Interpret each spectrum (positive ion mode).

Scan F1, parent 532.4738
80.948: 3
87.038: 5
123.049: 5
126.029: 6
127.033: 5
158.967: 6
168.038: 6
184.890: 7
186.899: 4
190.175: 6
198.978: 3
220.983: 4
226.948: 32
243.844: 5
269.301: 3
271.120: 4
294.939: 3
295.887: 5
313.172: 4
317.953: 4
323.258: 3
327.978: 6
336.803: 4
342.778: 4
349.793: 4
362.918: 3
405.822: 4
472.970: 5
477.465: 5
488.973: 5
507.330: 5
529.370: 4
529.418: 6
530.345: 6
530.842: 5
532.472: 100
Ion formula probably C32H63NNaO3+. This ion alone may not settle the call. Observed at 9.2 min.

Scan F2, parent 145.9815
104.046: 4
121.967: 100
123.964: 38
Reads as inorganic or metal-containing ion. Estimated probability 0.80. Observed at 9.2 min.

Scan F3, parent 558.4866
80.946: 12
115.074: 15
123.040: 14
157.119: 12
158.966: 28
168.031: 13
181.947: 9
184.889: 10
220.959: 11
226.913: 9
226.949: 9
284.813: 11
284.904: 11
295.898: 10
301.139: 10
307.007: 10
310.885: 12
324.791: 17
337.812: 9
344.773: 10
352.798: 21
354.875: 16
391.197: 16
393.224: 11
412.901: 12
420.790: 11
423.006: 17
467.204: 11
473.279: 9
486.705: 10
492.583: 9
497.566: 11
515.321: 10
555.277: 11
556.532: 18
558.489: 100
The ion is C34H65NNaO3+. This ion alone may not settle the call. Much of the strong signal is not assigned to this ion. Observed at 9.3 min.

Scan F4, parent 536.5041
85.102: 8 <C6H13+>
132.987: 9
147.012: 8
168.048: 12
207.069: 8
226.957: 21
235.042: 11
257.115: 8
258.270: 9
262.253: 100 <C18H32N+>
263.256: 23
263.957: 9
264.264: 12
280.270: 20
282.276: 33
283.285: 9
284.290: 8
284.833: 13
298.280: 9
311.295: 11 <C20H39O2+>
320.877: 13
327.139: 8
327.346: 11
352.812: 8
366.188: 8
368.974: 9
371.158: 14
377.162: 9
448.944: 11
450.902: 8
454.168: 8
500.483: 12 <C34H62NO+>
517.565: 8
518.490: 49 <C34H64NO2+>
519.500: 39
533.359: 14
Likely formula C34H65NO3 ([M+H]+, ion C34H66NO3+). Estimated probability 0.83. Observed at 9.3 min.

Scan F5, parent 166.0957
80.050: 2 <C5H6N+>
81.045: 2 <C4H5N2+>
84.044: 2 <C4H6NO+>
84.058: 2
85.038: 2
120.080: 2
120.964: 2
124.087: 43 <C6H10N3+>
125.081: 11
125.986: 3
148.087: 2 <C8H10N3+>
149.074: 2
150.064: 2
166.098: 100 <precursor>
Likely formula C8H11N3O ([M+H]+, ion C8H12N3O+). Estimated probability 0.82. Observed at 9.3 min.
Chance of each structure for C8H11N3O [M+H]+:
- CC(=O)Nc1ccc(C)c(N)n1 (in silico) (8%)
- CC(=O)Nc1cc(C)cc(N)n1 (in silico) (4%)
- CC(=O)Nc1nc(N)ccc1C (in silico) (3%)
- other (85%)

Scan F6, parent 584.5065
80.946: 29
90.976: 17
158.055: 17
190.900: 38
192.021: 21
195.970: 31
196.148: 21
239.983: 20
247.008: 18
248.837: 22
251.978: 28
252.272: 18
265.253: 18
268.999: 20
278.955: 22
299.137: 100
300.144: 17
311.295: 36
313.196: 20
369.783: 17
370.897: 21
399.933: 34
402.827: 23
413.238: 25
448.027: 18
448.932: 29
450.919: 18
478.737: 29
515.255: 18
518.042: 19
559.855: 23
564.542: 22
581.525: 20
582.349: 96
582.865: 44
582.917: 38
Ion formula probably C36H67NNaO3+. This ion alone may not settle the call. Much of the strong signal is not assigned to this ion. Observed at 9.3 min.

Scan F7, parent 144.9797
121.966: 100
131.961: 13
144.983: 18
Reads as inorganic or metal-containing ion. Estimated probability 0.80. Observed at 9.4 min.

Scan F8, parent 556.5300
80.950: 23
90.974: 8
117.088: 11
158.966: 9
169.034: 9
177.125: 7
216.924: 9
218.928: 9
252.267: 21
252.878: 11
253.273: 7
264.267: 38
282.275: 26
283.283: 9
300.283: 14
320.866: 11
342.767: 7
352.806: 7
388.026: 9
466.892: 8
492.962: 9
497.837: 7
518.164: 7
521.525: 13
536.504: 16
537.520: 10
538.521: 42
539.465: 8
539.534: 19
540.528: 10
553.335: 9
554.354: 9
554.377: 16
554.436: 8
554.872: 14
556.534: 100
The ion is C34H70NO4+. Observed at 9.4 min.

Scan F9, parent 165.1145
83.056: 11
84.045: 7
105.069: 11
107.059: 8
123.057: 9
123.923: 15
124.070: 14
124.087: 100 <C6H10N3+>
138.103: 10 <C7H12N3+>
148.084: 18
165.113: 61 <precursor>
Ion formula probably C8H13N4+. This scan alone may not settle the call. Estimated probability 0.85. Observed at 9.4 min.

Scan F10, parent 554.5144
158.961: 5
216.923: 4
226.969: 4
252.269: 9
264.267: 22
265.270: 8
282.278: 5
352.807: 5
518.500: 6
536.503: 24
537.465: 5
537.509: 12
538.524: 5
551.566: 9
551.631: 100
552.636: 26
The ion is C34H68NO4+. Much of the strong signal is not assigned to this ion. Observed at 9.4 min.

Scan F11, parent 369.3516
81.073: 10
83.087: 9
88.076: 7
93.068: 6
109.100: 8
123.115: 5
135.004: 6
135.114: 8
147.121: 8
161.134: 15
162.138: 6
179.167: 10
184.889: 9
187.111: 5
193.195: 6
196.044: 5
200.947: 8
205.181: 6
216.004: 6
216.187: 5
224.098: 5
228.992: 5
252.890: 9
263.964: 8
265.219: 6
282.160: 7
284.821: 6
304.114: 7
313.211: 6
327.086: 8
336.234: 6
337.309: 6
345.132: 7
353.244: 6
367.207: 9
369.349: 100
Ion formula probably C27H45+. This scan alone may not settle the call. Observed at 9.4 min.

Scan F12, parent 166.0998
80.948: 4
124.087: 73 <C6H10N3+>
125.070: 10 <C6H9N2O+>
148.088: 5 <C8H10N3+>
166.098: 100 <precursor>
Likely formula C8H11N3O ([M+H]+, ion C8H12N3O+). Estimated probability 0.79. Observed at 9.4 min.
Chance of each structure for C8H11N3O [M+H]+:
- CC(=O)Nc1ccc(C)c(N)n1 (in silico) (8%)
- N-(2,4-diaminophenyl)acetamide, CC(=O)Nc1ccc(N)cc1N (8%)
- CC(=O)Nc1nc(N)ccc1C (in silico) (4%)
- CC(=O)Nc1cc(C)cc(N)n1 (in silico) (4%)
- other (76%)

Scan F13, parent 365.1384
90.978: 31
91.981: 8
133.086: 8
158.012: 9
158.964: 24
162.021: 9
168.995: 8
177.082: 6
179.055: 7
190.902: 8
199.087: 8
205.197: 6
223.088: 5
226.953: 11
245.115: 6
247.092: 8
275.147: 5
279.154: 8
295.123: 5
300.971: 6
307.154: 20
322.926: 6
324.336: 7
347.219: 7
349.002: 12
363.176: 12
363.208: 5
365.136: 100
Ion formula probably C20H22NaO5+. This scan alone may not settle the call. Observed at 9.5 min.

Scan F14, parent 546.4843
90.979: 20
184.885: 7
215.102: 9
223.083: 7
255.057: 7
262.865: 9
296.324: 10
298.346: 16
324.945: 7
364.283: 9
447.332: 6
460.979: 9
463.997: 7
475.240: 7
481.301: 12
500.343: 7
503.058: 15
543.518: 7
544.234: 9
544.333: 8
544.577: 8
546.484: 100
The ion is C33H65NNaO3+. This ion alone may not settle the call. Observed at 9.5 min.

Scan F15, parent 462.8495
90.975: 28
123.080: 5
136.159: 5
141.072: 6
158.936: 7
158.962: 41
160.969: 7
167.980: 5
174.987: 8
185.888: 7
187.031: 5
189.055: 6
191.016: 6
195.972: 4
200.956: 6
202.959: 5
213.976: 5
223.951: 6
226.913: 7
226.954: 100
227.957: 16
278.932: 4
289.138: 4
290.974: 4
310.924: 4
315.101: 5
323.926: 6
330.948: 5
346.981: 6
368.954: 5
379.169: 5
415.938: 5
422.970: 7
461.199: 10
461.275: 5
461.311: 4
Reads as inorganic or metal-containing ion. This scan alone may not settle the call. Estimated probability 0.52. Observed at 9.6 min.

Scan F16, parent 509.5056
80.953: 11
82.953: 7
86.051: 7
120.870: 14
146.990: 9
147.018: 8
148.008: 9
159.063: 14
165.013: 10
165.087: 7
190.922: 12
197.080: 8
215.029: 8
216.923: 14
226.959: 12
253.266: 18 <C16H33N2+>
254.248: 100 <C16H32NO+>
255.253: 20
270.975: 7
271.298: 11 <C18H39O+>
272.264: 8
276.938: 8
281.267: 7
281.292: 19
282.278: 70 <C18H36NO+>
283.283: 22
293.902: 7
297.921: 8
299.303: 18
304.018: 11
325.977: 10
339.125: 8
391.910: 8
466.231: 8
466.412: 9
509.500: 96 <precursor>
Likely formula C32H64N2O2 ([M+H]+, ion C32H65N2O2+). This scan alone may not settle the call. Estimated probability 0.85. Observed at 9.6 min.
Chance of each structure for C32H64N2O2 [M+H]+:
- N-[2-(tetradecanoylamino)ethyl]hexadecanamide, CCCCCCCCCCCCCCCC(=O)NCCNC(=O)CCCCCCCCCCCCC (41%)
- other (59%)

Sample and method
Sample origin: Homo sapiens
Acquired on: impact
Preparation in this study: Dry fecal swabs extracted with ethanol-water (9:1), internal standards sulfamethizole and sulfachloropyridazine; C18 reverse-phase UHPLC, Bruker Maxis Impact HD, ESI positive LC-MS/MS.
Extract: ethanol-water (9:1)
Clinical group: healthy
Time: day 6
Material: feces
Method: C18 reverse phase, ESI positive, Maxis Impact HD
Dataset: Malawi Legume Study
